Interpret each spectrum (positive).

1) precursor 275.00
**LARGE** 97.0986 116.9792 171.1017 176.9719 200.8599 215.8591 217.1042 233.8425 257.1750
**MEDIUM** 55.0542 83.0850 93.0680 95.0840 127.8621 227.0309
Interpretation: Reads as inorganic or metal-containing ion. A better scan would help confirm this. It comes off at 16.7 min.

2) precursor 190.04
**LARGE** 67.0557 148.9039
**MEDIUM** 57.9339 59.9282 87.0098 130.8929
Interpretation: Reads as inorganic or metal-containing ion. A better scan would help confirm this. It comes off at 16.7 min.

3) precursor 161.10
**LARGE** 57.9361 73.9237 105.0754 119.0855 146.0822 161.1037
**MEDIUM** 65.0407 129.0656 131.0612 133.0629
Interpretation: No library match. No formula scored well. It comes off at 16.7 min.

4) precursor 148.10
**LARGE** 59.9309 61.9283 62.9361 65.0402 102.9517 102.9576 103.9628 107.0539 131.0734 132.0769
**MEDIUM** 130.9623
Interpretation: Reads as inorganic or metal-containing ion. It comes off at 16.7 min.

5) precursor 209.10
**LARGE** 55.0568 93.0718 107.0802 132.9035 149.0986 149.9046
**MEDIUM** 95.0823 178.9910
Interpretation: Reads as inorganic or metal-containing ion. A better scan would help confirm this. It comes off at 16.7 min.

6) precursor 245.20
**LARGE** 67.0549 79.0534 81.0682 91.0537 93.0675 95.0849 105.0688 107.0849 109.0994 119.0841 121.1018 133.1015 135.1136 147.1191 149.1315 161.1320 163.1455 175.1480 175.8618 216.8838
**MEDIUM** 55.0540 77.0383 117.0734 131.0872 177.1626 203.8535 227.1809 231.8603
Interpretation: Reads as inorganic or metal-containing ion. A better scan would help confirm this. It comes off at 16.7 min.

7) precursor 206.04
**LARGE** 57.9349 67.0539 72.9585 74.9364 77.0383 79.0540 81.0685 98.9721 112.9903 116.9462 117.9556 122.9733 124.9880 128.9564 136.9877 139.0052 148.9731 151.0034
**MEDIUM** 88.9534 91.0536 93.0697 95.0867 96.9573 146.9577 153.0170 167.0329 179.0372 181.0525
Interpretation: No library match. No formula scored well. Small ions: 79.0540 C6H7+. It comes off at 16.7 min.

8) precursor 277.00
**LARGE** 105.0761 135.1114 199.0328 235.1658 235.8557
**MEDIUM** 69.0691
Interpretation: Reads as inorganic or metal-containing ion. A better scan would help confirm this. It comes off at 16.7 min.

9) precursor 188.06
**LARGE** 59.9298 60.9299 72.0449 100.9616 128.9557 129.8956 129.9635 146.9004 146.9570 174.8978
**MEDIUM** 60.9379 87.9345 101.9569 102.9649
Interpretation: Reads as inorganic or metal-containing ion. It comes off at 16.7 min.

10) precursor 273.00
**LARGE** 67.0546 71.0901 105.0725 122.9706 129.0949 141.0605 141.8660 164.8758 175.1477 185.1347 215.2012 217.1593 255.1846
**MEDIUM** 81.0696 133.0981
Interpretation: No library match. No formula scored well. Small ions: 67.0546 C5H7+. It comes off at 16.7 min.

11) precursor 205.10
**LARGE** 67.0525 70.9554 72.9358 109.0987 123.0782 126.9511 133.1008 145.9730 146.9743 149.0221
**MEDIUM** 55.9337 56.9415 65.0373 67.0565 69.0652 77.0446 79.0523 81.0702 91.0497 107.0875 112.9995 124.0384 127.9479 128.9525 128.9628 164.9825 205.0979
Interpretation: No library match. No formula scored well. Small ions: 81.0702 C6H9+. It comes off at 16.7 min.

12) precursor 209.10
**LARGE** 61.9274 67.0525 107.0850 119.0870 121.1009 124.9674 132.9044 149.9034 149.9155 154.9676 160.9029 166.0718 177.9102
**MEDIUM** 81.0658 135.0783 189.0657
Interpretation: Reads as inorganic or metal-containing ion. A better scan would help confirm this. It comes off at 16.7 min.

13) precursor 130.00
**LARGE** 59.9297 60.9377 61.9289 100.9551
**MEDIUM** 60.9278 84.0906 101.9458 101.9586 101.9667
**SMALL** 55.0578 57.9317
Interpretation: Reads as inorganic or metal-containing ion. It comes off at 16.7 min.

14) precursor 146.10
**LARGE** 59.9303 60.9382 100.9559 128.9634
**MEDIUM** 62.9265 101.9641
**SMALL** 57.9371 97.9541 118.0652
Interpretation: Reads as inorganic or metal-containing ion. It comes off at 16.7 min.

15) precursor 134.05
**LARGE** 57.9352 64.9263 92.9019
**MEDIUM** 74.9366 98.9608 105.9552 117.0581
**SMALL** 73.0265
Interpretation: Reads as inorganic or metal-containing ion. It comes off at 16.7 min.

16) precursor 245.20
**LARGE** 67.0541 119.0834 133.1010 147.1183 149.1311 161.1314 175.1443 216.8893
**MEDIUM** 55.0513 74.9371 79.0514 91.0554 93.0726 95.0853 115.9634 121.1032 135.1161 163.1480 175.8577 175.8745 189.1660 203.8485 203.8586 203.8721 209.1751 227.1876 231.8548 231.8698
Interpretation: Reads as inorganic or metal-containing ion. A better scan would help confirm this. It comes off at 16.7 min.

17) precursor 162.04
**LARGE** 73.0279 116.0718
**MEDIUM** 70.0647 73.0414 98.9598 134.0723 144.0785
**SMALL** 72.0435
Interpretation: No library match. No formula scored well. Small ions: 73.0279 C3H5O2+. It comes off at 16.7 min.

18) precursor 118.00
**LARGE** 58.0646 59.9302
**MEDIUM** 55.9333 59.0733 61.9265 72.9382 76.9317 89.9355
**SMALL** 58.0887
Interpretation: Reads as inorganic or metal-containing ion. A better scan would help confirm this. It comes off at 16.7 min.

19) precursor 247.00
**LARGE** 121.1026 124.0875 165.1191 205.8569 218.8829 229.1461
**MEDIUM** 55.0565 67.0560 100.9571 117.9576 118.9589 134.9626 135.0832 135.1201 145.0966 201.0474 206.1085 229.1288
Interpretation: Reads as inorganic or metal-containing ion. A better scan would help confirm this. It comes off at 16.7 min.

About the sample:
Sample origin: Mus musculus
Instrument: ABI Sciex 5600 TripleTOF
Sample metadata: material: serum; genotype: wild type; treatment: none (chow diet); chromatography: Reversed phase; ACQUITY UPLC BEH C18 (100 x 2.1mm,1.7um)
Project: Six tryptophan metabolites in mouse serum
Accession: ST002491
